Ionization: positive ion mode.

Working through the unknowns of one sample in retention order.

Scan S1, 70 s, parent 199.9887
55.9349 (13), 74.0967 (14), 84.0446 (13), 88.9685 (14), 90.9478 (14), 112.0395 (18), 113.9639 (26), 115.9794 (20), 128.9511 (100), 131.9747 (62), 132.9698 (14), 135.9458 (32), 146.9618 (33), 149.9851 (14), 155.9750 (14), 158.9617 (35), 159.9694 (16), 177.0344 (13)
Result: Reads as inorganic or metal-containing ion.

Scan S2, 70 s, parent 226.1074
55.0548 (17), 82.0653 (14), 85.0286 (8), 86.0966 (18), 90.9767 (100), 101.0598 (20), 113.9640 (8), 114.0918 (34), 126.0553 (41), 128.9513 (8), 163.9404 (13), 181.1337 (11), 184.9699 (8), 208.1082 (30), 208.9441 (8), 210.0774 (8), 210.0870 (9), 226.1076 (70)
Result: C11H16NO4+; most likely C11H15NO4 as [M+H]+. No structure assigned.

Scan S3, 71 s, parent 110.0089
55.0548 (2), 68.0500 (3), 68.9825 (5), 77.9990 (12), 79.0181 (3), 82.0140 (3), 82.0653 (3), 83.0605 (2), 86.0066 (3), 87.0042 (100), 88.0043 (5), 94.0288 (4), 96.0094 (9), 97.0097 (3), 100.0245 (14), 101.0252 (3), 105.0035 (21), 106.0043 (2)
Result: Reads as magnesium adduct ion (MgC3H4NO2+).

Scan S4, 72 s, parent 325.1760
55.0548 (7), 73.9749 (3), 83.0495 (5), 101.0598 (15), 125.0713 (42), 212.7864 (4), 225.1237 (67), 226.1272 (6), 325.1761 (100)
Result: Tentative composition C16H25N2O5+. This ion alone may not settle the call.
Annotated peaks: 55.0548 C4H7+; 83.0495 C5H7O+; 101.0598 C5H9O2+; 125.0713 C6H9N2O+; 225.1237 C11H17N2O3+; 325.1761 precursor

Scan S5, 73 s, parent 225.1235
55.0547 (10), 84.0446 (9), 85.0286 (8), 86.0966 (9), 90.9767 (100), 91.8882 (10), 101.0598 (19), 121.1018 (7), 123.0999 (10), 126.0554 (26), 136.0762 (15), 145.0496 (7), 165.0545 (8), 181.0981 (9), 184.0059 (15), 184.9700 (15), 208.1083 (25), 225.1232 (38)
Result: Tentative composition C11H17N2O3+.

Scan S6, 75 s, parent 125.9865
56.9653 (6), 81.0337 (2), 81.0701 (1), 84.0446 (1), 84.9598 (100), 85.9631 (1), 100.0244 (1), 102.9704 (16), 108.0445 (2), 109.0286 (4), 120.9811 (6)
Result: Reads as calcium adduct ion (CaC3H4NO2+).

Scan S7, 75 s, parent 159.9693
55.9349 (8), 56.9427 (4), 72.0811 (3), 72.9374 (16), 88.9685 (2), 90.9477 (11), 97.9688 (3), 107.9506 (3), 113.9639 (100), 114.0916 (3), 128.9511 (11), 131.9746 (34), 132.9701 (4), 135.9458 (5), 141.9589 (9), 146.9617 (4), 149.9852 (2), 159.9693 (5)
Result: Reads as inorganic or metal-containing ion.

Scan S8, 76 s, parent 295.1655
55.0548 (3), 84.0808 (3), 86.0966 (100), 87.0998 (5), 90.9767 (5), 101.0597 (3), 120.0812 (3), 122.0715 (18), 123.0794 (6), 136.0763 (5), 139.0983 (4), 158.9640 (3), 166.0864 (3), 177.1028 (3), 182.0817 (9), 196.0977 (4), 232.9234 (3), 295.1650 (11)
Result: Tentatively H-Leu-Tyr-OH, CC(C)CC(N)C(=O)NC(Cc1ccc(O)cc1)C(=O)O or a related isomer (C15H22N2O4, [M+H]+). Likely class: Carboxylic acids and derivatives.
Annotated peaks: 86.0966 C5H12N+; 136.0763 C8H10NO+; 182.0817 C9H12NO3+; 196.0977 C10H14NO3+; 295.1650 precursor
Ranked candidates for C15H22N2O4 [M+H]+: H-Leu-Tyr-OH, CC(C)CC(N)C(=O)NC(Cc1ccc(O)cc1)C(=O)O, p=60%; Ile-Tyr, CCC(C)C(N)C(=O)NC(Cc1ccc(O)cc1)C(=O)O, p=11%; something else, p=29%

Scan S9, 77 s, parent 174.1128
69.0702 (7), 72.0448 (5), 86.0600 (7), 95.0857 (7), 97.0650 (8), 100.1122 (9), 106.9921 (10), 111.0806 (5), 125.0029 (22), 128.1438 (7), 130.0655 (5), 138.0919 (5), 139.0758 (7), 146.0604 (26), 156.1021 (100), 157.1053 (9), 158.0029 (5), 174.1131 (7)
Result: C8H16NO3+; most likely C8H15NO3 as [M+H]+. No structure assigned.
Annotated peaks: 69.0702 C5H9+; 72.0448 C3H6NO+; 86.0600 C4H8NO+; 95.0857 C7H11+; 97.0650 C6H9O+; 100.1122 C6H14N+; 111.0806 C7H11O+; 138.0919 C8H12NO+; 139.0758 C8H11O2+; 156.1021 C8H14NO2+; 174.1131 precursor
Ranked candidates for C8H15NO3 [M+H]+: 8-amino-3-oxooctanoic acid, NCCCCCC(=O)CC(=O)O, p=10%; something else, p=90%

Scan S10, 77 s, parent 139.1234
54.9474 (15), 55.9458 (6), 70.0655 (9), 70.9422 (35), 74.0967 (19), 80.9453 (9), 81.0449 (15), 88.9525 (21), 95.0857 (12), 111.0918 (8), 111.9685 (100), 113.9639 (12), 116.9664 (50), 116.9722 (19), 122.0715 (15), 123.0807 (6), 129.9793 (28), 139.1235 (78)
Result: Tentative composition C8H15N2+. This spectrum alone may not be enough to confirm it. Some main peaks are unassigned, so the spectrum may be mixed.

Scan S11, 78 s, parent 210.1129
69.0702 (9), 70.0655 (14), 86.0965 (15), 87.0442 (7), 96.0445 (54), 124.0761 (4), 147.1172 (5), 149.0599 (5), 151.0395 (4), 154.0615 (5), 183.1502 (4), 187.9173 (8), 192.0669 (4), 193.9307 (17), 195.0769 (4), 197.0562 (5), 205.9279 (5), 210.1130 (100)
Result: C11H16NO3+; most likely C11H15NO3 as [M+H]+. No structure assigned.
Annotated peaks: 69.0702 C5H9+; 70.0655 C4H8N+; 86.0965 C5H12N+; 87.0442 C4H7O2+; 96.0445 C5H6NO+; 124.0761 C7H10NO+; 149.0599 C9H9O2+; 151.0395 C8H7O3+; 210.1130 precursor

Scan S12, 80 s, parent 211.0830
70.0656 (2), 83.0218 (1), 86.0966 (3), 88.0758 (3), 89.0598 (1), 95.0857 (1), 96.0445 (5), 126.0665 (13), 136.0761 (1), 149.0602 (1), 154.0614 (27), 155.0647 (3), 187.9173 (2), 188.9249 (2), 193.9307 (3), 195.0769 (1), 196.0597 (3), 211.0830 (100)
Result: Tentatively 1,3,7-trimethyluric acid, Cn1c(=O)c2c(nc(O)n2C)n(C)c1=O or a related isomer (C8H10N4O3, [M+H]+). Likely class: Imidazopyrimidines.
Annotated peaks: 70.0656 C4H8N+; 89.0598 C4H9O2+; 96.0445 C5H6NO+; 126.0665 C5H8N3O+; 154.0614 C6H8N3O2+; 196.0597 C7H8N4O3+•; 211.0830 precursor
Ranked candidates for C8H10N4O3 [M+H]+: 1,3,7-trimethyluric acid, Cn1c(=O)c2c(nc(O)n2C)n(C)c1=O, p=34%; 1,7,9-trimethyl-3H-purine-2,6,8-trione, Cn1c(=O)[nH]c2c(c1=O)n(C)c(=O)n2C, p=18%; 1,3,9-trimethyluric acid, Cn1c(=O)c2[nH]c(=O)n(C)c2n(C)c1=O, p=12%; something else, p=36%

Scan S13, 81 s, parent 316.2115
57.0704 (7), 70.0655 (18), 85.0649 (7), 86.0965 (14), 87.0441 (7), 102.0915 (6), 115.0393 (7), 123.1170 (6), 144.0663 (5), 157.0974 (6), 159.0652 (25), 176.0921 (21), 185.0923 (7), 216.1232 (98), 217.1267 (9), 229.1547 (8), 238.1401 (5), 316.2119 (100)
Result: Tentatively COC(=O)CCC(=O)OCCN1C(C)(C)CC(O)CC1(C)C (C16H29NO5, [M+H]+).
Annotated peaks: 57.0704 C4H9+; 70.0655 C4H8N+; 85.0649 C5H9O+; 86.0965 C5H12N+; 87.0441 C4H7O2+; 102.0915 C5H12NO+; 115.0393 C5H7O3+; 123.1170 C9H15+; 144.0663 C6H10NO3+; 159.0652 C7H11O4+; 176.0921 C7H14NO4+; 216.1232 C10H18NO4+; 316.2119 precursor
Ranked candidates for C16H29NO5 [M+H]+: COC(=O)CCC(=O)OCCN1C(C)(C)CC(O)CC1(C)C, p=61%; C=C(CC(=O)OC)OOCCN1C(C)(C)CC(O)CC1(C)C, p=6%; COC(=O)CCC(=O)OCCN1C(C)(C)CCC(O)C1(C)C, p=3%; something else, p=30%

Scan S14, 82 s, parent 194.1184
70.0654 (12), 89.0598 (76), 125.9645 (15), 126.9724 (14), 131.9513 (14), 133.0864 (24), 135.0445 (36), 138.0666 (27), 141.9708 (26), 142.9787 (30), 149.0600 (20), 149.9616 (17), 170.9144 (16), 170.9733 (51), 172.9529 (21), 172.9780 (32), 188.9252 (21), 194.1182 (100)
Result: Tentative composition C11H16NO2+. A better scan would help confirm this.

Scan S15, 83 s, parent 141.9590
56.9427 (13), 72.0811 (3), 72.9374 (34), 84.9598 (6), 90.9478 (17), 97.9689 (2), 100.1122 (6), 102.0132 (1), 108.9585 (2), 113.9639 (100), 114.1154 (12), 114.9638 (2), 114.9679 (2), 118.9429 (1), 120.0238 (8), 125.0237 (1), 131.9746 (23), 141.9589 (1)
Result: Reads as inorganic or metal-containing ion.

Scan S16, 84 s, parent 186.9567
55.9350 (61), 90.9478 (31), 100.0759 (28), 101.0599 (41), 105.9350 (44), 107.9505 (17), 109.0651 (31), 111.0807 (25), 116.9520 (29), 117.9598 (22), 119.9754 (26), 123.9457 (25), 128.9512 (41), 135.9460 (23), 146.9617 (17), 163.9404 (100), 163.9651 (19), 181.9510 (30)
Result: Reads as inorganic or metal-containing ion.

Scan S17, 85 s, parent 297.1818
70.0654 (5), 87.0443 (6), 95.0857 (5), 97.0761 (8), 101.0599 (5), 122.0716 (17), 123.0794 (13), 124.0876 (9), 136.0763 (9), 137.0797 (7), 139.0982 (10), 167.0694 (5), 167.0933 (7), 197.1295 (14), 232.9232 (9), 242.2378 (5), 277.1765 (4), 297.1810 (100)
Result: Tentative composition C15H25N2O4+. A better scan would help confirm this.

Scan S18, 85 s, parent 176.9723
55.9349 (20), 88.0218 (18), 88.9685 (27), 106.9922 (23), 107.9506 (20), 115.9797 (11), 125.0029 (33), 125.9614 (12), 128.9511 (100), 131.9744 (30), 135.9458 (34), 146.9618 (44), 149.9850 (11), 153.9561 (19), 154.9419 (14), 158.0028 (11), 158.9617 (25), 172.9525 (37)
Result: Reads as inorganic or metal-containing ion.

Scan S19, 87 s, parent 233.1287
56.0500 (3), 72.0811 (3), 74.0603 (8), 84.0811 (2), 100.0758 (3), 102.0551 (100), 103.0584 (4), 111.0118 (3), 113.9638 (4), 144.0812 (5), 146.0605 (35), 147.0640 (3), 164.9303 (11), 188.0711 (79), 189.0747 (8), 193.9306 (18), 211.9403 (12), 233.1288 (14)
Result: Likely 2-(dimethylamino)-3-(1H-indol-3-yl)propanoic acid, CN(C)C(Cc1c[nH]c2ccccc12)C(=O)O (C13H16N2O2, [M+H]+). Likely class: Indoles and derivatives.
Annotated peaks: 74.0603 C3H8NO+; 102.0551 C4H8NO2+ from *C(C(=O)O)N(C)C; 144.0812 C10H10N+; 146.0605 C9H8NO+; 188.0711 C11H10NO2+; 233.1288 precursor
Ranked candidates for C13H16N2O2 [M+H]+: 2-(dimethylamino)-3-(1H-indol-3-yl)propanoic acid, CN(C)C(Cc1c[nH]c2ccccc12)C(=O)O, p=71%; something else, p=29%

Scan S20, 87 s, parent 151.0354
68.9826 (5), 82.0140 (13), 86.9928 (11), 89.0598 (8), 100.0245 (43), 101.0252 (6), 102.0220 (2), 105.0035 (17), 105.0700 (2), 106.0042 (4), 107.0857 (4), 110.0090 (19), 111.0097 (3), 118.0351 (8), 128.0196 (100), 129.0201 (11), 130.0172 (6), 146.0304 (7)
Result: Reads as magnesium adduct ion (MgC5H7N2O2+).

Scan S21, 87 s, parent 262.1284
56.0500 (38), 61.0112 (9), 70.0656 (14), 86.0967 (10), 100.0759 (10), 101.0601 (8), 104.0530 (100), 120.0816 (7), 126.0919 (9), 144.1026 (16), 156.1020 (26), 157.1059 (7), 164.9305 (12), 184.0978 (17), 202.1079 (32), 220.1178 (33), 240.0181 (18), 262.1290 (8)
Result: The ion is C11H20NO6+. Likely class: Carboxylic acids and derivatives.
Annotated peaks: 56.0500 C3H6N+; 70.0656 C4H8N+; 86.0967 C5H12N+; 100.0759 C5H10NO+; 101.0601 C5H9O2+; 120.0816 C8H10N+; 126.0919 C7H12NO+; 144.1026 C7H14NO2+; 156.1020 C8H14NO2+; 184.0978 C9H14NO3+; 202.1079 C9H16NO4+; 220.1178 C9H18NO5+; 262.1290 precursor

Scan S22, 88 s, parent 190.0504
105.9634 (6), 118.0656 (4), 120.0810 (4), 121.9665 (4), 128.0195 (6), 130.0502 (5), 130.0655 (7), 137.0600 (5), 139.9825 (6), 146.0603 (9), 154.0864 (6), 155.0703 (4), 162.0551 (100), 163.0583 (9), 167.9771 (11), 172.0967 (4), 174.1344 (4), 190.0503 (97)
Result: C10H8NO3+; most likely C10H7NO3 as [M+H]+. No structure assigned. A better scan would help confirm this.
Annotated peaks: 118.0656 C8H8N+; 146.0603 C9H8NO+; 162.0551 C9H8NO2+; 190.0503 precursor
Ranked candidates for C10H7NO3 [M+H]+: Kynurenic acid, O=C(O)c1cc(=O)c2ccccc2[nH]1, p=26%; (8-hydroxyquinolin-2-yl) formate, O=COc1ccc2cccc(O)c2n1, p=3%; something else, p=71%

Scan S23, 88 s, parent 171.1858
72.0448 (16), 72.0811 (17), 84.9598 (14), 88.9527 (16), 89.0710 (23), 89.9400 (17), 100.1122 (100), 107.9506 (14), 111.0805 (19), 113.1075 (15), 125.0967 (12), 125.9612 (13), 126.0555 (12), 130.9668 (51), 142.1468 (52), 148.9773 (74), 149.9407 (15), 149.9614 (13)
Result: C10H23N2+; most likely C10H22N2 as [M+H]+. No structure assigned. Some main peaks are unassigned, so the spectrum may be mixed.

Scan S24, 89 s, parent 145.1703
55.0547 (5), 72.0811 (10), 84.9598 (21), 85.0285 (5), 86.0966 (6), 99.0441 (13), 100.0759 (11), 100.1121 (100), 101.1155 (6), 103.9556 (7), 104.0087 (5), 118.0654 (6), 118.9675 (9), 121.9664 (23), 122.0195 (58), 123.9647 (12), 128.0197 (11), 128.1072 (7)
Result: C8H21N2+; most likely C8H20N2 as [M+H]+. No structure assigned. Some main peaks are unassigned, so the spectrum may be mixed.

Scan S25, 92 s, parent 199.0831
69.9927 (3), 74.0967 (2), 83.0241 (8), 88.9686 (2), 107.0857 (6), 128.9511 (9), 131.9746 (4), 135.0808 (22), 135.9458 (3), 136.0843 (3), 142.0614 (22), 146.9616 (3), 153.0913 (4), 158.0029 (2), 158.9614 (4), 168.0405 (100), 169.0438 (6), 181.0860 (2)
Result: C7H11N4O3+; most likely C7H10N4O3 as [M+H]+. No structure assigned.
Annotated peaks: 83.0241 C3H3N2O+; 142.0614 C5H8N3O2+; 168.0405 C6H6N3O3+
